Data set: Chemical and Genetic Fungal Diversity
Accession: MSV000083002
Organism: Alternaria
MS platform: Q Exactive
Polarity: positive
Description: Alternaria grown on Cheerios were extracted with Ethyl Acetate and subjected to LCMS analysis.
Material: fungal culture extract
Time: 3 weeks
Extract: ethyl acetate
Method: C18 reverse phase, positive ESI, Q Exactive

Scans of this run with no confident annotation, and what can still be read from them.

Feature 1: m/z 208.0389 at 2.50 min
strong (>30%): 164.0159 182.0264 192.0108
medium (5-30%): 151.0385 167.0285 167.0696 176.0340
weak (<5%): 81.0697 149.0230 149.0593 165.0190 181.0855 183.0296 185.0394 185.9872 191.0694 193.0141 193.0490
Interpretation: Likely calcium adduct ion: CaC7H10N3O2+. A better scan would help confirm this.

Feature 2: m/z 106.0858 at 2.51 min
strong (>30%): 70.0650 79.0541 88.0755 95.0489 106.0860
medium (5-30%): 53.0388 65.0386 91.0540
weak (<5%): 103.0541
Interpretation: Composition C4H12NO2+; not identified further.

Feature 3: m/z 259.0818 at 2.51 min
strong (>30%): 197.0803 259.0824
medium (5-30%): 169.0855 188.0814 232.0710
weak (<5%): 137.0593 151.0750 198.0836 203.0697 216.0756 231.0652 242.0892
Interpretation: Best ion formula, uncertain: C12H11N4O3+. A better scan would help confirm this.

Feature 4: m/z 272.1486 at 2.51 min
strong (>30%): 58.0653 [C3H8N+] 181.0854 [C10H13O3+ (C3H9NO2 lost)] 191.0698 [C11H11O3+ (C2H11NO2 lost)] 209.0802 [C11H13O4+ (C2H9NO lost)] 227.0907 [C11H15O5+ (C2H7N lost)] 255.0857
medium (5-30%): 81.0697 [C6H9+] 123.1165 [C9H15+] 149.0594 [C9H9O2+] 153.0906 [C9H13O2+] 228.0941 237.0751
weak (<5%): 121.0645 [C8H9O+] 133.0643 140.1430 [C9H18N+] 163.0746 [C10H11O2+] 177.0540 193.0854
Interpretation: Best ion formula, uncertain: C13H22NO5+.

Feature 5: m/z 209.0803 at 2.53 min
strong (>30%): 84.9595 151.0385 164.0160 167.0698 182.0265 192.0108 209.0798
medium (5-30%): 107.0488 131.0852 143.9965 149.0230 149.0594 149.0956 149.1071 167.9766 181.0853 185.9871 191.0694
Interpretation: Mass differences fit H2O to 191.0694, CO to 181.0853, C2H2O to 167.0698, C2H4O2 to 149.0594. Small ions: 149.0956 C10H13O+, 131.0852 C10H11+, 107.0488 C7H7O+.

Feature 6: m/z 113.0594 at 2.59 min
strong (>30%): 69.0334 [C4H5O+ (C2H4O lost)] 113.0594 [precursor]
medium (5-30%): 67.0542 [C5H7+ (CH2O2 lost)] 68.0494 70.0286 96.0805
weak (<5%): 53.0024 69.0698 [C5H9+ (CO2 lost)] 70.0366 70.0650 71.0490 [C4H7O+ (C2H2O lost)] 72.9369 79.0540 85.0647 [C5H9O+ (CO lost)] 90.9475 95.0490 [C6H7O+ (H2O lost)] 95.0853 96.0078
Interpretation: [M+H-H2O]+ of C6H10O3; best candidate, uncertain: (Hydroxyethyl)methacrylate, C=C(C)C(=O)OCCO.
Candidates for C6H10O3 [M+H-H2O]+, with the chance of each: (Hydroxyethyl)methacrylate, C=C(C)C(=O)OCCO (0.66); something else (0.34)

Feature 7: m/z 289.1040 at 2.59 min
strong (>30%): 289.1038 [precursor]
medium (5-30%): 90.9764 113.0595 [C6H9O2+] 114.0626 139.0724 [C6H12NaO2+] 151.0722 [C7H12NaO2+] 163.0723 [C8H12NaO2+] 165.0884 [C8H14NaO2+] 195.0984 203.0676 [C10H12NaO3+ (C4H6O2 lost)] 204.0706 215.0698 [C13H11O3+ (CH7NaO2 lost)] 243.0645 247.0567 [C11H12NaO5+ (C3H6 lost)] 249.0726 [C11H14NaO5+ (C3H4 lost)] 271.0596
weak (<5%): 187.0749 [C12H11O2+] 245.0796
Interpretation: Best ion formula, uncertain: C14H18NaO5+. A better scan would help confirm this.

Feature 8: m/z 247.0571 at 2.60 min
strong (>30%): 203.0674 [C10H12NaO3+ (CO2 lost)]
medium (5-30%): 106.0860 247.0575 [precursor]
weak (<5%): 204.0708
Interpretation: Best ion formula, uncertain: C11H12NaO5+.

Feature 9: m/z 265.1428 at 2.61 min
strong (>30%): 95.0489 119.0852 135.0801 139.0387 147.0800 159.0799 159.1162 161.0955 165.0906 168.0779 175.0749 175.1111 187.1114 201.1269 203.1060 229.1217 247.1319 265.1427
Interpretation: Mass differences fit H2O to 247.1319, 2 H2O to 229.1217, CH2O2 + H2O to 201.1269, C6H10O4 to 119.0852. Small ions: 159.1162 C12H15+, 139.0387 C7H7O3+, 135.0801 C9H11O+, 119.0852 C9H11+, 95.0489 C6H7O+.

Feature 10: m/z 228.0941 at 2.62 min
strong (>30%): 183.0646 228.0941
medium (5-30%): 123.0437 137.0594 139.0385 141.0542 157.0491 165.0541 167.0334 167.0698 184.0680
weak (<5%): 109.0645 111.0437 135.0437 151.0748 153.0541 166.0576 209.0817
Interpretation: Likely formula C11H14O5 ([M+H]+, ion C11H15O5+). What was isolated is the M+1 isotope of that ion.

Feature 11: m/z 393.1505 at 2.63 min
strong (>30%): 216.0874 [C10H10N5O+] 240.0872 [C12H10N5O+] 300.1081 [C14H14N5O3+ (C2H7NO3 lost)]
medium (5-30%): 149.0229 [C8H5O3+] 204.0874 [C9H10N5O+] 217.0909 230.1029 [C11H12N5O+] 246.0978 [C11H12N5O2+] 268.0822 [C13H10N5O2+] 272.1135 [C13H14N5O2+] 301.1111 393.1504 [precursor]
weak (<5%): 150.0262 218.1023 241.0921 258.0979 [C12H12N5O2+] 361.1245 375.1396
Interpretation: [M+H]+ of C16H20N6O6; best candidate, uncertain: COC(=O)NC(C(=O)OC)C(O)Cc1c(C)nc2n(C)c3nc[nH]c3c(=O)n12. Class: Carboxylic acids and derivatives.
Candidates for C16H20N6O6 [M+H]+, with the chance of each: COC(=O)NC(C(=O)OC)C(O)Cc1c(C)nc2n(C)c3nc[nH]c3c(=O)n12 (0.67); COC(=O)NC(CC(O)c1c(C)nc2n(C)c3nc[nH]c3c(=O)n12)C(=O)OC (in silico) (0.03); something else (0.30)

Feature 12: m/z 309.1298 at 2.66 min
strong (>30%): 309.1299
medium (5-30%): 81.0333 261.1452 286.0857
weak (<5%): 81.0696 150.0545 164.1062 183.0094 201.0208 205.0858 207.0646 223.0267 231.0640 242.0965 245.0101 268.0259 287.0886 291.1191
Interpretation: Best ion formula, uncertain: C14H22NaO6+. Another ion of the same compound would help confirm this.

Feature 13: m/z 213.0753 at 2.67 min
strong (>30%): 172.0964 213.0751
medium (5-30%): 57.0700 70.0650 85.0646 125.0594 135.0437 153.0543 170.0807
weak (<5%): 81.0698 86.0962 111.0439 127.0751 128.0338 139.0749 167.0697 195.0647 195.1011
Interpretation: Mass differences fit H2O to 195.0647, C2H4O2 to 153.0543. Small ions: 153.0543 C8H9O3+, 127.0751 C7H11O2+, 125.0594 C7H9O2+, 111.0439 C6H7O2+, 85.0646 C5H9O+, 81.0698 C6H9+, 70.0650 C4H8N+, 57.0700 C4H9+.

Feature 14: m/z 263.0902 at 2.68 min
strong (>30%): 97.0282 [C5H5O2+]
medium (5-30%): 69.0334 [C4H5O+] 81.0697 [C6H9+] 165.0542 [C9H9O3+ (C5H6O2 lost)] 166.0621 [C9H10O3+•] 202.1082 263.0901 [precursor]
weak (<5%): 67.0542 95.0853 [C7H11+] 98.0316 109.1009 123.1164 136.0616 185.0816 217.0849 235.0954 245.0796 [C14H13O4+ (H2O lost)] 245.2261
Interpretation: Best ion formula, uncertain: C14H15O5+. A better scan would help confirm this.

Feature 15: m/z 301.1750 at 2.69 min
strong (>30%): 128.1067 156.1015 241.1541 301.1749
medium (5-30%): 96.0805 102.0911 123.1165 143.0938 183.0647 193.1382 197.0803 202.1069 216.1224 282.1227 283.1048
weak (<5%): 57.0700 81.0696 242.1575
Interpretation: Mass differences fit C2H4O2 to 241.1541. Small ions: 156.1015 C8H14NO2+, 128.1067 C7H14NO+, 123.1165 C9H15+, 102.0911 C5H12NO+, 96.0805 C6H10N+. Formula candidates: C14H25N2O5+ (82% of fragment height).
